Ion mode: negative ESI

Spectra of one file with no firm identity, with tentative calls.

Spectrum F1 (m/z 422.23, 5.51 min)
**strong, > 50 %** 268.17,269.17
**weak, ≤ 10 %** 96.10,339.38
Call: Composition C21H32N3O6-; not identified further. A better scan would help confirm this.

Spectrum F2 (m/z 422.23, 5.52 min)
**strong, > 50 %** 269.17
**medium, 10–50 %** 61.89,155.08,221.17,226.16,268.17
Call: Ion C21H32N3O6-, likely [M+HCOO]- of C20H31N3O4; structure open.

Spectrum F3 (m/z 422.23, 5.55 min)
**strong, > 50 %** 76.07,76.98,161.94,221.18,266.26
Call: Composition C21H32N3O6-; not identified further. A better scan would help confirm this.

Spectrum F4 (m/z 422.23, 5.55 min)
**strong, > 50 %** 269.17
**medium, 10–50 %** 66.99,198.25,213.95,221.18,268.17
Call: Composition C21H32N3O6-; not identified further. A better scan would help confirm this.

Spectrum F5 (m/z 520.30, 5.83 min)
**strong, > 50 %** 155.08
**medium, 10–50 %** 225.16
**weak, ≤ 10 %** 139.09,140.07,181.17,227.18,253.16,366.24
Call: Ion C27H42N3O7-, likely [M+HCOO]- of C26H41N3O5; structure open.

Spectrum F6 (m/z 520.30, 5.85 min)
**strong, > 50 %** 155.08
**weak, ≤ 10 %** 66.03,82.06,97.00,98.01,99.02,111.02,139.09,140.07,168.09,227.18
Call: Composition C27H42N3O7-; not identified further.

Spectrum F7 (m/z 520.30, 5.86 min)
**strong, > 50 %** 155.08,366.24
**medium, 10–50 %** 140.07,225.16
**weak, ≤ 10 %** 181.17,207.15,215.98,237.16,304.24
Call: Ion C27H42N3O7-, likely [M+HCOO]- of C26H41N3O5; structure open. Class: Carboxylic acids and derivatives. Estimated probability 1.00.
Structure candidates for C26H41N3O5 [M+HCOO]-, most likely first: CC(C)CC(C=O)NC(=O)C(CC(C)C)NC(=O)C(CC(C)C)NC(=O)OCc1ccccc1, p=0.44; CCCCC(C=O)NC(=O)C(CC(C)C)NC(=O)C(CC(C)C)NC(=O)OCc1ccccc1, p=0.30; CCC(C)C(NC(=O)OCc1ccccc1)C(=O)NC(C(=O)NC(C=O)CC(C)C)C(C)CC, p=0.07; none of these, p=0.19

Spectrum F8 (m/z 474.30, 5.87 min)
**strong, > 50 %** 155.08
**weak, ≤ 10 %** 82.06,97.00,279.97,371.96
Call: Ion C26H40N3O5-, likely [M-H]- of C26H41N3O5; structure open.

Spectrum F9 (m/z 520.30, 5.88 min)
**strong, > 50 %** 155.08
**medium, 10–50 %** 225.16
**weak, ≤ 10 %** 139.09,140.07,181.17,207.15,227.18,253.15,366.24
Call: Ion C27H42N3O7-, likely [M+HCOO]- of C26H41N3O5; structure open.

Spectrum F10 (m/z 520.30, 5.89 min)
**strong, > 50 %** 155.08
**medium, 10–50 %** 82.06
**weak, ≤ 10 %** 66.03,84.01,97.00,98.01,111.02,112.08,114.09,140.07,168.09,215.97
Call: Composition C27H42N3O7-; not identified further.

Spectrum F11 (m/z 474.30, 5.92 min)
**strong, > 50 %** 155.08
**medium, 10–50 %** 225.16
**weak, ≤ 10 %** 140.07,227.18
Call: Composition C26H40N3O5-; not identified further.

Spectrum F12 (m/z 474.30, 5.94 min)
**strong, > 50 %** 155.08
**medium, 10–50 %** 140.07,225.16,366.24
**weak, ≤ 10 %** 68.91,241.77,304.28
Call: Composition C26H40N3O5-; not identified further.

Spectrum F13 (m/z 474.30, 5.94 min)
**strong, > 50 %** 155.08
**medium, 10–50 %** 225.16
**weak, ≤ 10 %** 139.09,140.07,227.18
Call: Composition C26H40N3O5-; not identified further.

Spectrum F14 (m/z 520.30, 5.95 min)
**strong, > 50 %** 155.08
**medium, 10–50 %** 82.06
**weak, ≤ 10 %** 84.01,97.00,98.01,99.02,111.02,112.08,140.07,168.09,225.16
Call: Composition C27H42N3O7-; not identified further.

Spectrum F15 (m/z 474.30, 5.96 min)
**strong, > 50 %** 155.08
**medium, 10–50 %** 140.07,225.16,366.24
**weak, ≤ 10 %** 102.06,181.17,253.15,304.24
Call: Composition C26H40N3O5-; not identified further.

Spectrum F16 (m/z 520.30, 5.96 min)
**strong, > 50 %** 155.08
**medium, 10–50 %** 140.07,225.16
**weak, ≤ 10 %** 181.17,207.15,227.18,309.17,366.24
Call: Ion C27H42N3O7-, likely [M+HCOO]- of C26H41N3O5; structure open.

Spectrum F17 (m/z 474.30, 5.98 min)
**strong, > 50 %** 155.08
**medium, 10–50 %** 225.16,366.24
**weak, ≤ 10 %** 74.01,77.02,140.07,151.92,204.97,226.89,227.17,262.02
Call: Composition C26H40N3O5-; not identified further.

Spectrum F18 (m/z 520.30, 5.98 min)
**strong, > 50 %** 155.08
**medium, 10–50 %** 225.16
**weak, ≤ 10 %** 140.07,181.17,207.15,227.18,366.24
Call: Ion C27H42N3O7-, likely [M+HCOO]- of C26H41N3O5; structure open.

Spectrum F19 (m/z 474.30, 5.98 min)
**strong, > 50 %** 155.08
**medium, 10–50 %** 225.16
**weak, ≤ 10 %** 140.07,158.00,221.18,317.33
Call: Composition C26H40N3O5-; not identified further.

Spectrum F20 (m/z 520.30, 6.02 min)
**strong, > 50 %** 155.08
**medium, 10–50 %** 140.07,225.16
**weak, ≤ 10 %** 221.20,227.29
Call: Ion C27H42N3O7-, likely [M+HCOO]- of C26H41N3O5; structure open.

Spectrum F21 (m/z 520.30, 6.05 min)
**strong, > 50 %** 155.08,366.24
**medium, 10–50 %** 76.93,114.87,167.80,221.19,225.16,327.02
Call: Ion C27H42N3O7-, likely [M+HCOO]- of C26H41N3O5; structure open.

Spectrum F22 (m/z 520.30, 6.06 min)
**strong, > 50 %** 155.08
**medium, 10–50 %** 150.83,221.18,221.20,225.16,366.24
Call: Ion C27H42N3O7-, likely [M+HCOO]- of C26H41N3O5; structure open.

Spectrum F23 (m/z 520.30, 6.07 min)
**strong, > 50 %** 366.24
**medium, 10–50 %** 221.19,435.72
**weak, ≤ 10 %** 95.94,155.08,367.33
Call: Tentatively CC(C)CC(C=O)NC(=O)C(CC(C)C)NC(=O)C(CC(C)C)NC(=O)OCc1ccccc1 or a related isomer (C26H41N3O5, [M+HCOO]-). Estimated probability 0.51.
Structure candidates for C26H41N3O5 [M+HCOO]-, most likely first: CC(C)CC(C=O)NC(=O)C(CC(C)C)NC(=O)C(CC(C)C)NC(=O)OCc1ccccc1, p=0.31; CCCCC(C=O)NC(=O)C(CC(C)C)NC(=O)C(CC(C)C)NC(=O)OCc1ccccc1, p=0.06; none of these, p=0.63

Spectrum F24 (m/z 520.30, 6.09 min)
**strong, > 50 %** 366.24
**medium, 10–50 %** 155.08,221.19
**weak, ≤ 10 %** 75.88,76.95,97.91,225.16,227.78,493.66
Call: Ion formula probably C27H42N3O7-.

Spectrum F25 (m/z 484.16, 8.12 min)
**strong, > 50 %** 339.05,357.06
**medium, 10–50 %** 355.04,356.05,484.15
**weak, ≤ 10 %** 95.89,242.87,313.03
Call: [M-H]- of C24H25ClFN5O3; best candidate, uncertain: Canertinib, C=CC(=O)Nc1cc2c(Nc3ccc(F)c(Cl)c3)ncnc2cc1OCCCN1CCOCC1. Class: Diazanaphthalenes. Estimated probability 0.65.
Structure candidates for C24H25ClFN5O3 [M-H]-, most likely first: Canertinib, C=CC(=O)Nc1cc2c(Nc3ccc(F)c(Cl)c3)ncnc2cc1OCCCN1CCOCC1, p=0.65; none of these, p=0.35
